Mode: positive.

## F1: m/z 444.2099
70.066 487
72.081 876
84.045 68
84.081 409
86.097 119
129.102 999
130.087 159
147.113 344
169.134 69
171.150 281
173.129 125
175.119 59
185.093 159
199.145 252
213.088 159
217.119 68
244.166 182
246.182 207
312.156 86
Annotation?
Ion formula probably C18H30N5O8+. Another ion of the same compound would help confirm this. (p = 0.83). RT 0.4 min.
Peak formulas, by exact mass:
  312.156: C14H22N3O5+
  246.182: C11H24N3O3+
  244.166: C11H22N3O3+
  217.119: C9H17N2O4+
  213.088: C9H13N2O4+
  199.145: C10H19N2O2+
  185.093: C8H13N2O3+
  175.119: C6H15N4O2+
  173.129: C8H17N2O2+
  171.150: C9H19N2O+
  169.134: C9H17N2O+
  147.113: C6H15N2O2+
  130.087: C6H12NO2+
  129.102: C6H13N2O+
  86.097: C5H12N+
  84.081: C5H10N+
  84.045: C4H6NO+
  72.081: C4H10N+
  70.066: C4H8N+

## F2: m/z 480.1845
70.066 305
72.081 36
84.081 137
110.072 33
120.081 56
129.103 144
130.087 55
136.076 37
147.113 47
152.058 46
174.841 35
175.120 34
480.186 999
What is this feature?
By mass alone: 147.113 C6H15N2O2+, 136.076 C8H10NO+, 130.087 C6H12NO2+, 129.103 C6H13N2O+, 120.081 C8H10N+, 110.072 C5H8N3+, 84.081 C5H10N+, 72.081 C4H10N+, 70.066 C4H8N+. Commonly read as 120.081 (phenylalanine immonium), 84.081 (lysine or pipecolate immonium), 70.066 (proline immonium), though other structures fit. Tentative formulas, best first: C19H26N7O8+, score 0.09. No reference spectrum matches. RT 0.5 min.

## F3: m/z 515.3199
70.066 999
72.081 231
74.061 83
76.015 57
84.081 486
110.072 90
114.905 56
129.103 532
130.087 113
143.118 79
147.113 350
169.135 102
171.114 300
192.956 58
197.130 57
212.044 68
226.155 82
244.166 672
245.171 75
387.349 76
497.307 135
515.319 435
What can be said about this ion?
Ion formula probably C23H43N6O7+. (p = 0.68). RT 0.4 min.
Peak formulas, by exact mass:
  515.319: C23H43N6O7+ precursor
  497.307: C23H41N6O6+
  244.166: C11H22N3O3+
  226.155: C11H20N3O2+
  171.114: C8H15N2O2+
  169.135: C9H17N2O+
  147.113: C6H15N2O2+
  143.118: C7H15N2O+
  130.087: C6H12NO2+
  129.103: C6H13N2O+
  110.072: C5H8N3+
  84.081: C5H10N+
  74.061: C3H8NO+
  72.081: C4H10N+
  70.066: C4H8N+

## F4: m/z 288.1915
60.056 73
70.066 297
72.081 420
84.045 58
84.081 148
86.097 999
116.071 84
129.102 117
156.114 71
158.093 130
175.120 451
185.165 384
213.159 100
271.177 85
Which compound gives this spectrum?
Ion C13H26N3O4+, likely [M+H]+ of C13H25N3O4; structure open. This scan alone may not settle the call. (p = 0.75). RT 0.5 min.
Peak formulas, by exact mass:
  213.159: C11H21N2O2+
  185.165: C10H21N2O+
  158.093: C6H12N3O2+
  156.114: C7H14N3O+
  129.102: C6H13N2O+
  116.071: C5H10NO2+
  86.097: C5H12N+
  84.081: C5H10N+
  84.045: C4H6NO+
  72.081: C4H10N+
  70.066: C4H8N+

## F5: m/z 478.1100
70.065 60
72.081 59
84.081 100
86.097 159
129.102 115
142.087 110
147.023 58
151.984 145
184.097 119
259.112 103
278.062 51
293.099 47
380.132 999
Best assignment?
Precursor loses H3PO4 to 380.132. By mass alone: 142.087 C7H12NO2+, 129.102 C6H13N2O+, 86.097 C5H12N+, 84.081 C5H10N+, 72.081 C4H10N+, 70.065 C4H8N+. Commonly read as 86.097 (leucine or isoleucine immonium), though other structures fit. No formula scored well. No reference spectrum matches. RT 0.4 min.

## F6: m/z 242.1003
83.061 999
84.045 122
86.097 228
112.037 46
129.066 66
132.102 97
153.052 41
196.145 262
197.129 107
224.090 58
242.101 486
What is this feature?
Ion formula C9H17NNaO5+; adduct and structure open. RT 0.5 min.

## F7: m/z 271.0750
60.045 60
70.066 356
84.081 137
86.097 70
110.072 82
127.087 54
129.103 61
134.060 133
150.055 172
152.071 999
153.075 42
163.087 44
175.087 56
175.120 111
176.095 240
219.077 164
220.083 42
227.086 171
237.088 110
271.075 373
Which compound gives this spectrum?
Ion formula probably C11H15N2O4S+. (p = 0.72). RT 0.5 min.
Ranked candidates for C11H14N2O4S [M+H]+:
  Cc1ncc(CO)c(C2NC(C(=O)O)CS2)c1O, p=33%
  none of these, p=67%
Peak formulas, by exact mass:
  271.075: C11H15N2O4S+ precursor
  237.088: C11H13N2O4+
  227.086: C10H15N2O2S+
  219.077: C11H11N2O3+
  176.095: C10H12N2O+•
  175.087: C10H11N2O+
  163.087: C9H11N2O+
  152.071: C8H10NO2+
  150.055: C8H8NO2+
  134.060: C8H8NO+
  127.087: C6H11N2O+
  86.097: C5H12N+
  84.081: C5H10N+
  70.066: C4H8N+
  60.045: C2H6NO+

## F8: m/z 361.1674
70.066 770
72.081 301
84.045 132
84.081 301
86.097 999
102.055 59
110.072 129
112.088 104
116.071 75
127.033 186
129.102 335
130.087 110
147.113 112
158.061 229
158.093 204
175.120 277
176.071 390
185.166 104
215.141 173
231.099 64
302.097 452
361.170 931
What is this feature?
By mass alone: 158.093 C6H12N3O2+, 147.113 C6H15N2O2+, 130.087 C6H12NO2+, 129.102 C6H13N2O+, 116.071 C5H10NO2+, 102.055 C4H8NO2+, 86.097 C5H12N+, 84.081 C5H10N+, 84.045 C4H6NO+, 72.081 C4H10N+, 70.066 C4H8N+. Commonly read as 86.097 (leucine or isoleucine immonium), 84.081 (lysine or pipecolate immonium), 70.066 (proline immonium), though other structures fit. No formula scored well. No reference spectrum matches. RT 0.5 min.

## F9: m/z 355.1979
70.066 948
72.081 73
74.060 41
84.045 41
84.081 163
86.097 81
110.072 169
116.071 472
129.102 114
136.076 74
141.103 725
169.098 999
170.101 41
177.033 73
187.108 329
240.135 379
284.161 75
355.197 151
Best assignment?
[M+H]+ of C16H26N4O5; probably CC(N)C(=O)N1CCCC1C(=O)NC(C)C(=O)N1CCCC1C(=O)O or a near isomer. Likely class: Polypeptides. (p = 0.76). RT 0.5 min.
Ranked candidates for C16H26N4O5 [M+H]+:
  CC(N)C(=O)N1CCCC1C(=O)NC(C)C(=O)N1CCCC1C(=O)O, p=76%
  none of these, p=24%
Peak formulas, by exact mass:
  355.197: C16H27N4O5+ precursor
  284.161: C13H22N3O4+
  240.135: C11H18N3O3+
  187.108: C8H15N2O3+
  169.098: C8H13N2O2+
  141.103: C7H13N2O+
  136.076: C8H10NO+
  129.102: C6H13N2O+
  116.071: C5H10NO2+
  110.072: C5H8N3+
  86.097: C5H12N+
  84.081: C5H10N+
  84.045: C4H6NO+
  74.060: C3H8NO+
  72.081: C4H10N+
  70.066: C4H8N+

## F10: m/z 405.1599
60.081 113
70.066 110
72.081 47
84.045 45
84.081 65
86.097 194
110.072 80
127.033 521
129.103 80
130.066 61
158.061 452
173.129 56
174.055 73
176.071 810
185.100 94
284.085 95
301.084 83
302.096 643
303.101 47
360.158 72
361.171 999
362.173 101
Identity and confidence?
Precursor loses CO2 to 361.171. Tentative formulas, best first: C19H25N4O4S+, score 0.51. The first would be C19H24N4O4S as [M+H]+. If C19H25N4O4S+: assigned ions: 361.171 C18H25N4O2S+, 302.096 C15H16N3O2S+, 284.085 C15H14N3OS+, 185.100 C10H17OS+, 176.071 C10H10NO2+, 174.055 C10H8NO2+, 173.129 C8H17N2O2+, 158.061 C10H8NO+, 130.066 C9H8N+, 129.103 C6H13N2O+, 127.033 C5H7N2S+, 110.072 C5H8N3+, 86.097 C5H12N+, 84.081 C5H10N+, 84.045 C4H6NO+, 72.081 C4H10N+, 70.066 C4H8N+, 60.081 C3H10N+. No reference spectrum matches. RT 0.5 min.

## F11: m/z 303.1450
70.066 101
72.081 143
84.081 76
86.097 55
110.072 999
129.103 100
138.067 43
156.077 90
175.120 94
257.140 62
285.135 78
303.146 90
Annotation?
[M+H]+ of C15H18N4O3; a weak lead is Histidinyl-Phenylalanine, NC(Cc1cnc[nH]1)C(=O)NC(Cc1ccccc1)C(=O)O or something close to it. Likely class: Carboxylic acids and derivatives. (p = 0.52). RT 0.4 min.
Ranked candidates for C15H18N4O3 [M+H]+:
  Histidinyl-Phenylalanine, NC(Cc1cnc[nH]1)C(=O)NC(Cc1ccccc1)C(=O)O, p=34%
  Phe-his, NC(Cc1ccccc1)C(=O)NC(Cc1cnc[nH]1)C(=O)O, p=5%
  none of these, p=61%
Peak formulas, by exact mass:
  303.146: C15H19N4O3+ precursor
  285.135: C15H17N4O2+
  257.140: C14H17N4O+
  156.077: C6H10N3O2+
  138.067: C6H8N3O+
  129.103: C6H13N2O+
  110.072: C5H8N3+
  86.097: C5H12N+
  84.081: C5H10N+
  72.081: C4H10N+
  70.066: C4H8N+

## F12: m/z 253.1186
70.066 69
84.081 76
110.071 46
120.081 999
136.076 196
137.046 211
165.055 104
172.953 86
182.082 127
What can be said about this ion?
[M+H]+ of C12H16N2O4; a weak lead is H-Phe-Ser-OH, NC(Cc1ccccc1)C(=O)NC(CO)C(=O)O or something close to it. Likely class: Carboxylic acids and derivatives. (p = 0.52). RT 0.4 min.
Ranked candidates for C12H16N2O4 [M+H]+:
  H-Phe-Ser-OH, NC(Cc1ccccc1)C(=O)NC(CO)C(=O)O, p=40%
  CC(N)C(=O)NC(Cc1ccc(O)cc1)C(=O)O, p=7%
  none of these, p=53%
Peak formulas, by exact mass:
  182.082: C9H12NO3+
  165.055: C9H9O3+
  136.076: C8H10NO+
  120.081: C8H10N+
  84.081: C5H10N+
  70.066: C4H8N+

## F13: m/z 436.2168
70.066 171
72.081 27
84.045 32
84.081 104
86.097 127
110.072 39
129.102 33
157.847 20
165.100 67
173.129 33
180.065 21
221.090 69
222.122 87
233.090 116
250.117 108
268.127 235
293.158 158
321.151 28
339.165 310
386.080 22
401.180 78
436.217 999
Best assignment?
Ion C18H31N5NaO6+, likely [M+Na]+ of C18H31N5O6; structure open. Likely class: Polypeptides. This scan alone may not settle the call. (p = 0.92). RT 0.5 min.
Ranked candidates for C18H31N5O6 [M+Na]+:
  CC(C)CC(N)C(=O)NC(CC(N)=O)C(=O)N1CCCC1C(=O)NC(C)C(=O)O (in silico), p=14%
  CCC(C)C(N)C(=O)NC(CC(N)=O)C(=O)N1CCCC1C(=O)NC(C)C(=O)O (in silico), p=6%
  none of these, p=80%
Peak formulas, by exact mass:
  436.217: C18H31N5NaO6+ precursor
  339.165: C13H24N4NaO5+
  293.158: C12H22N4NaO3+
  268.127: C10H19N3NaO4+
  250.117: C10H17N3NaO3+
  233.090: C10H14N2NaO3+
  222.122: C9H17N3NaO2+
  221.090: C9H14N2NaO3+
  173.129: C8H17N2O2+
  165.100: C7H14N2NaO+
  129.102: C6H13N2O+
  110.072: C5H8N3+
  86.097: C5H12N+
  84.081: C5H10N+
  84.045: C4H6NO+
  72.081: C4H10N+
  70.066: C4H8N+

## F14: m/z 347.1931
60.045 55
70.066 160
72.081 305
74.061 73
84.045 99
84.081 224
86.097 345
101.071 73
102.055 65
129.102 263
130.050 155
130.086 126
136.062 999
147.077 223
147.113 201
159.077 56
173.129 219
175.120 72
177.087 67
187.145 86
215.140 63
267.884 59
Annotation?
Ion formula C14H27N4O6+; adduct and structure open. (p = 0.96). RT 0.4 min.
Peak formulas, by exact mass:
  215.140: C10H19N2O3+
  187.145: C9H19N2O2+
  177.087: C6H13N2O4+
  175.120: C6H15N4O2+
  173.129: C8H17N2O2+
  159.077: C6H11N2O3+
  147.113: C6H15N2O2+
  147.077: C5H11N2O3+
  130.086: C6H12NO2+
  130.050: C5H8NO3+
  129.102: C6H13N2O+
  102.055: C4H8NO2+
  101.071: C4H9N2O+
  86.097: C5H12N+
  84.081: C5H10N+
  84.045: C4H6NO+
  74.061: C3H8NO+
  72.081: C4H10N+
  70.066: C4H8N+
  60.045: C2H6NO+

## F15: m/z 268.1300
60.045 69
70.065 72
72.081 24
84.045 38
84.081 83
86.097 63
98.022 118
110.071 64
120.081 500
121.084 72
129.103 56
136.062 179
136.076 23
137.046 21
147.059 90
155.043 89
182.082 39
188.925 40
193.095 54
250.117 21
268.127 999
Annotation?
By mass alone: 136.062 C5H6N5+, 129.103 C6H13N2O+, 120.081 C8H10N+, 110.071 C5H8N3+, 86.097 C5H12N+, 84.081 C5H10N+, 84.045 C4H6NO+, 70.065 C4H8N+, 60.045 C2H6NO+. Commonly read as 136.062 (protonated adenine), 120.081 (phenylalanine immonium), 84.081 (lysine or pipecolate immonium), though other structures fit. No formula scored well. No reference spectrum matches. RT 0.5 min.

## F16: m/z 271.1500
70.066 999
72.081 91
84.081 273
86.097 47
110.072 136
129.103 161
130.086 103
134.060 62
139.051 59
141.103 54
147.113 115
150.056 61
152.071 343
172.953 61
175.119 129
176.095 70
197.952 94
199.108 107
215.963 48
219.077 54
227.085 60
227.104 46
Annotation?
By mass alone: 152.071 C8H10NO2+, 147.113 C6H15N2O2+, 141.103 C7H13N2O+, 72.081 C4H10N+, 70.066 C4H8N+. Commonly read as 70.066 (proline immonium), though other structures fit. Tentative formulas, best first: C9H23N2O7+, score 0.22. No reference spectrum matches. RT 0.4 min.

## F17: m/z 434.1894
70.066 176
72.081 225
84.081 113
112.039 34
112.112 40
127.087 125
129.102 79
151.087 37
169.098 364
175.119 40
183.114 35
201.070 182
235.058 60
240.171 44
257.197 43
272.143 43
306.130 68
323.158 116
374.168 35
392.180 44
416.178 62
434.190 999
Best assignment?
Ion C17H32N5O4S2+, likely [M+H]+ of C17H31N5O4S2; structure open. This scan alone may not settle the call. (p = 0.81). RT 0.4 min.
Peak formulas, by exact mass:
  434.190: C17H32N5O4S2+ precursor
  416.178: C17H30N5O3S2+
  392.180: C15H30N5O3S2+
  374.168: C15H28N5O2S2+
  323.158: C12H27N4O2S2+
  306.130: C12H24N3O2S2+
  272.143: C12H22N3O2S+
  257.197: C12H25N4O2+
  240.171: C12H22N3O2+
  183.114: C9H15N2O2+
  175.119: C6H15N4O2+
  169.098: C8H13N2O2+
  151.087: C8H11N2O+
  129.102: C6H13N2O+
  127.087: C6H11N2O+
  112.112: C7H14N+
  112.039: C5H6NO2+
  84.081: C5H10N+
  72.081: C4H10N+
  70.066: C4H8N+

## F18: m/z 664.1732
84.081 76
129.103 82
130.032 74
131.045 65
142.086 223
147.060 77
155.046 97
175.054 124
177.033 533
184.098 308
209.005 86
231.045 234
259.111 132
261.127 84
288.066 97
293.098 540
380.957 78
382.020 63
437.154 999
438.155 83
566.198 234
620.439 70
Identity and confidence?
Precursor loses H3PO4 to 566.198. By mass alone: 129.103 C6H13N2O+, 84.081 C5H10N+. No formula scored well. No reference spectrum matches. RT 0.5 min.

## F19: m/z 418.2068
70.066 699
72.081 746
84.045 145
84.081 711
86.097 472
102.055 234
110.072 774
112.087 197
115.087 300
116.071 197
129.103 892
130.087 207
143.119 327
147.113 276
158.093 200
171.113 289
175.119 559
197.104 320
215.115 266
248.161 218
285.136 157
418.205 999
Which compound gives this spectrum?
Ion formula probably C18H29N5NaO5+. Another ion of the same compound would help confirm this. (p = 0.60). RT 0.4 min.
Peak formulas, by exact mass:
  418.205: C18H29N5NaO5+ precursor
  285.136: C15H17N4O2+
  248.161: C10H22N3O4+
  215.115: C8H15N4O3+
  197.104: C8H13N4O2+
  175.119: C6H15N4O2+
  171.113: C8H15N2O2+
  158.093: C6H12N3O2+
  147.113: C6H15N2O2+
  143.119: C7H15N2O+
  130.087: C6H12NO2+
  129.103: C6H13N2O+
  116.071: C5H10NO2+
  115.087: C5H11N2O+
  112.087: C5H10N3+
  110.072: C5H8N3+
  102.055: C4H8NO2+
  86.097: C5H12N+
  84.081: C5H10N+
  84.045: C4H6NO+
  72.081: C4H10N+
  70.066: C4H8N+

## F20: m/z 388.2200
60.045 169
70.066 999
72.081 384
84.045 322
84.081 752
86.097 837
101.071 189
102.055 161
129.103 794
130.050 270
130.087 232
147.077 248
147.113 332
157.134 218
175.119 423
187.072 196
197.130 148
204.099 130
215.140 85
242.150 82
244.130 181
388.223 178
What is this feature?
[M+H]+ of C16H29N5O6; a weak lead is Leu-Gln-Gln, CC(C)CC(N)C(=O)NC(CCC(N)=O)C(=O)NC(CCC(N)=O)C(=O)O or something close to it. This scan alone may not settle the call. (p = 0.51). RT 0.4 min.
Ranked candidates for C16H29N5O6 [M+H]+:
  Leu-Gln-Gln, CC(C)CC(N)C(=O)NC(CCC(N)=O)C(=O)NC(CCC(N)=O)C(=O)O, p=16%
  none of these, p=84%
Peak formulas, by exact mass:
  388.223: C16H30N5O6+ precursor
  244.130: C10H18N3O4+
  242.150: C11H20N3O3+
  215.140: C10H19N2O3+
  204.099: C7H14N3O4+
  197.130: C10H17N2O2+
  187.072: C7H11N2O4+
  175.119: C6H15N4O2+
  157.134: C8H17N2O+
  147.113: C6H15N2O2+
  147.077: C5H11N2O3+
  130.087: C6H12NO2+
  130.050: C5H8NO3+
  129.103: C6H13N2O+
  102.055: C4H8NO2+
  101.071: C4H9N2O+
  86.097: C5H12N+
  84.081: C5H10N+
  84.045: C4H6NO+
  72.081: C4H10N+
  70.066: C4H8N+
  60.045: C2H6NO+

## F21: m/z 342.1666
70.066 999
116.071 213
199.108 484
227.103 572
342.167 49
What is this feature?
[M+H]+ of C15H23N3O6; probably Pro-Glu-Pro, O=C(O)CCC(NC(=O)C1CCCN1)C(=O)N1CCCC1C(=O)O or a near isomer. (p = 0.73). RT 0.4 min.
Ranked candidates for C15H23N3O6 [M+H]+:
  Pro-Glu-Pro, O=C(O)CCC(NC(=O)C1CCCN1)C(=O)N1CCCC1C(=O)O, p=73%
  none of these, p=27%
Peak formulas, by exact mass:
  342.167: C15H24N3O6+ precursor
  227.103: C10H15N2O4+
  199.108: C9H15N2O3+
  116.071: C5H10NO2+
  70.066: C4H8N+

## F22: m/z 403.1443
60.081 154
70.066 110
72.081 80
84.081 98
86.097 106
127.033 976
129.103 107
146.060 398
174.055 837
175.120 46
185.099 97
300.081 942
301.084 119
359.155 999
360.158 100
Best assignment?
Precursor loses CO2 to 359.155. Tentative formulas, best first: C19H23N4O4S+, score 0.69. The first would be C19H22N4O4S as [M+H]+. If C19H23N4O4S+: assigned ions: 359.155 C18H23N4O2S+, 300.081 C15H14N3O2S+, 175.120 C6H15N4O2+, 174.055 C10H8NO2+, 146.060 C9H8NO+, 129.103 C6H13N2O+, 127.033 C5H7N2S+, 86.097 C5H12N+, 84.081 C5H10N+, 72.081 C4H10N+, 70.066 C4H8N+, 60.081 C3H10N+. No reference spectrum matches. RT 0.5 min.

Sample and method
Sample origin: Mus musculus
Mass spectrometer: Q Exactive
This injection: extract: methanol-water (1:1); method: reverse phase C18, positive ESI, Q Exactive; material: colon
Title: ABX 3D Mouse Plates 1-16
Tags: 3DMouse
MassIVE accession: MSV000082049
